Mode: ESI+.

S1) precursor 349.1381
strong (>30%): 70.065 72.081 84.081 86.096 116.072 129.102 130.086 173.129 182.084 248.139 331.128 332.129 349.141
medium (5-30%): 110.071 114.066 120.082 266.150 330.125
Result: Losses from the precursor: H2O to 331.128. Small ions: 86.096 C5H12N+, 84.081 C5H10N+, 72.081 C4H10N+, 70.065 C4H8N+. Often a marker: 86.096 (leucine or isoleucine immonium), 84.081 (lysine or pipecolate immonium), 70.065 (proline immonium); isomers are possible. Ranked ion formulas (unconfirmed): C15H22N2NaO6+ (score 0.13, explains 83%). RT = 114 s

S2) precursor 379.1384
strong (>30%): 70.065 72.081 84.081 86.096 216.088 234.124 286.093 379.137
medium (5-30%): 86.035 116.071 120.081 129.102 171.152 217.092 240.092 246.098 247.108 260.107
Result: Small ions: 120.081 C8H10N+, 116.071 C5H10NO2+, 86.096 C5H12N+, 84.081 C5H10N+, 72.081 C4H10N+, 70.065 C4H8N+. Often a marker: 120.081 (phenylalanine immonium), 86.096 (leucine or isoleucine immonium), 84.081 (lysine or pipecolate immonium); isomers are possible. RT = 104 s

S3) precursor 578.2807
strong (>30%): 578.279 [C25H41N5NaO9+ (precursor)]
medium (5-30%): 70.065 [C4H8N+] 72.081 [C4H10N+] 84.081 [C5H10N+] 86.096 [C5H12N+] 116.071 [C5H10NO2+] 120.082 129.104 138.053 [C5H9NNaO2+] 166.089 235.109 237.122 294.141 334.179 338.168 437.201 481.227 534.265
Result: C25H41N5NaO9+; most likely C25H41N5O9 as [M+Na]+. No structure assigned. A better scan would help confirm this. RT = 115 s

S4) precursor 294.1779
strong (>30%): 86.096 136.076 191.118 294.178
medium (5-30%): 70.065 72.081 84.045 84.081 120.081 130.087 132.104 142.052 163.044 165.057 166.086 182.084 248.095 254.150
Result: Small ions: 86.096 C5H12N+, 84.081 C5H10N+, 84.045 C4H6NO+, 72.081 C4H10N+, 70.065 C4H8N+. Often a marker: 86.096 (leucine or isoleucine immonium), 84.081 (lysine or pipecolate immonium), 70.065 (proline immonium); isomers are possible. RT = 82 s

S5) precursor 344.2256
strong (>30%): 72.081 84.081 86.096 89.060 [C4H9O2+] 116.071 133.086 [C6H13O3+]
medium (5-30%): 70.065 130.086 132.102 133.032 142.088 159.115 177.112 [C8H17O4+] 201.127 214.119 217.097 310.074 327.200 [C14H31O8+ (loss of NH3)]
Result: Ion formula probably C14H34NO8+. A better scan would help confirm this. RT = 112 s

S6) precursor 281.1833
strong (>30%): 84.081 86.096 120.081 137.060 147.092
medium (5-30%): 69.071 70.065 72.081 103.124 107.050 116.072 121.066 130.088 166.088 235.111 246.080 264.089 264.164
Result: Small ions: 116.072 C5H10NO2+, 103.124 C5H15N2+, 86.096 C5H12N+, 84.081 C5H10N+, 72.081 C4H10N+, 70.065 C4H8N+, 69.071 C5H9+. Often a marker: 86.096 (leucine or isoleucine immonium), 84.081 (lysine or pipecolate immonium); isomers are possible. RT = 82 s

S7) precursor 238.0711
strong (>30%): 84.081 106.065 [C7H8N+] 135.044 [C8H7O2+] 192.066 [C10H10NO3+ (loss of CH2O2)] 238.071 [C11H12NO5+ (precursor)]
medium (5-30%): 70.065 [C4H8N+] 72.081 86.096 107.049 [C7H7O+] 110.072 120.081 [C8H10N+] 132.045 [C8H6NO+] 161.062 165.057 179.121 191.037 193.071 220.064
Result: [M+H]+ of C11H11NO5; best candidate, uncertain: 3-[[carboxy(phenyl)methyl]amino]-3-oxopropanoic acid, O=C(O)CC(=O)NC(C(=O)O)c1ccccc1. RT = 93 s.
Possible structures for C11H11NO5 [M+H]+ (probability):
- 0.67 3-[[carboxy(phenyl)methyl]amino]-3-oxopropanoic acid, O=C(O)CC(=O)NC(C(=O)O)c1ccccc1
- 0.33 not listed

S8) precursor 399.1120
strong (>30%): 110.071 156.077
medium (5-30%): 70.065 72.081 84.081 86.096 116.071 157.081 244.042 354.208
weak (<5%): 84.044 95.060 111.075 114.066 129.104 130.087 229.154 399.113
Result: Small ions: 116.071 C5H10NO2+, 86.096 C5H12N+, 84.081 C5H10N+, 72.081 C4H10N+, 70.065 C4H8N+. Often a marker: 70.065 (proline immonium); isomers are possible. Ranked ion formulas (unconfirmed): C19H19N4O4S+ (score 0.13, explains 84%). RT = 109 s

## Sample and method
Species: Mus musculus
Instrument: Q-Exactive
Preparation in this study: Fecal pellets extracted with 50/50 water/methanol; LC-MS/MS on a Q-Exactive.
Dose: 4 weeks
Treatment: room air control
Latitude and longitude as deposited: 32.84 N, 117.26 W
Extract: 50/50 water/methanol
Setting: On counter
Medium: high-fat diet
Genotype: LDLR knockout
Material: feces
Time: collection 1
Cage: 12
Project: Mouse Fecal Metabolites
MassIVE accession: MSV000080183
